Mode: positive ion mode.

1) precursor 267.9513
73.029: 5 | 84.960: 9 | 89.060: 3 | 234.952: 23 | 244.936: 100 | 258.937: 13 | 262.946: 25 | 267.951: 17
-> Likely inorganic or metal-containing ion. Observed at 3.4 min.

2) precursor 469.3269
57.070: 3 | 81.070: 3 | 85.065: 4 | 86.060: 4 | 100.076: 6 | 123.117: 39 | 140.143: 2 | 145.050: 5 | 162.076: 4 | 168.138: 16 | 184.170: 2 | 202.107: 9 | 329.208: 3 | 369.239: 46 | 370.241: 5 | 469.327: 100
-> Ranked ion formulas (unconfirmed): C25H45N2O6+ (score 0.57, explains 95%). If C25H45N2O6+: main product ions: 369.239 C19H33N2O5+, 329.208 C16H29N2O5+, 202.107 C9H16NO4+, 184.170 C11H22NO+, 168.138 C10H18NO+, 162.076 C6H12NO4+, 145.050 C6H9O4+, 140.143 C9H18N+, 123.117 C9H15+, 100.076 C5H10NO+, 86.060 C4H8NO+, 85.065 C5H9O+, 81.070 C6H9+, 57.070 C4H9+. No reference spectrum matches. Observed at 3.4 min.

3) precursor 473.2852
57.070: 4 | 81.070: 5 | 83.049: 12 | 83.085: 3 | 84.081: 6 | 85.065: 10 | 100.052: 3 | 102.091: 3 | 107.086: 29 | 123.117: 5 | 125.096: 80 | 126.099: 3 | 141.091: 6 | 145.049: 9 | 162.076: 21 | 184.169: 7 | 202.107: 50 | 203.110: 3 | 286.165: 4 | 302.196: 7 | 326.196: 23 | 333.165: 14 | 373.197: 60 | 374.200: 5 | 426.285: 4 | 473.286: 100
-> Fragments with one fitting formula: 141.091 C8H13O2+, 125.096 C8H13O+, 123.117 C9H15+, 107.086 C8H11+, 85.065 C5H9O+, 84.081 C5H10N+, 83.049 C5H7O+, 81.070 C6H9+. Ranked ion formulas (unconfirmed): C23H41N2O8+ (score 0.38, explains 97%). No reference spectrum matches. Observed at 3.4 min.

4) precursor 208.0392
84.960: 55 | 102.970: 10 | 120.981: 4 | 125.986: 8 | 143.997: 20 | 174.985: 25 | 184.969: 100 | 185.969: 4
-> Likely inorganic or metal-containing ion. Observed at 3.4 min.

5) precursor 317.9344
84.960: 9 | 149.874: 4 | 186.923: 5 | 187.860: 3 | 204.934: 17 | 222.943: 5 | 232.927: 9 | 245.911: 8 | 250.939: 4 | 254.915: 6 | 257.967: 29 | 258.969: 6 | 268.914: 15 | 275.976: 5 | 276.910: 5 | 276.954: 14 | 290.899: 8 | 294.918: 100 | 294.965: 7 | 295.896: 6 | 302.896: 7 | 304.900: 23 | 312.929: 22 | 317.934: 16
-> Likely inorganic or metal-containing ion. Observed at 3.4 min.

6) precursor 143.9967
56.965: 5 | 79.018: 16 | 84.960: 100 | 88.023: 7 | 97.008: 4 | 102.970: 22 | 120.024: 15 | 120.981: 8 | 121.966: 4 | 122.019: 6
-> Likely inorganic or metal-containing ion. Observed at 3.4 min.

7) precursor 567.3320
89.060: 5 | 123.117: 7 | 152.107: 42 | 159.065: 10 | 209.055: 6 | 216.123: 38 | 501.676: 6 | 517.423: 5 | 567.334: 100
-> Tentative composition C25H52NaO12+. Another ion of the same compound would help confirm this. Observed at 3.4 min.

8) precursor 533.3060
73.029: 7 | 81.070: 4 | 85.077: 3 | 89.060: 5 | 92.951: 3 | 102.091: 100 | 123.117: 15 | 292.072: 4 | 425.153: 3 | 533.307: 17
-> Fragments with one fitting formula: 123.117 C9H15+, 102.091 C5H12NO+, 89.060 C4H9O2+, 73.029 C3H5O2+. Ranked ion formulas (unconfirmed): C25H45N2O10+ (score 0.30, explains 76%). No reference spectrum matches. Observed at 3.4 min.

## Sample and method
Acquired on: Q Exactive
Study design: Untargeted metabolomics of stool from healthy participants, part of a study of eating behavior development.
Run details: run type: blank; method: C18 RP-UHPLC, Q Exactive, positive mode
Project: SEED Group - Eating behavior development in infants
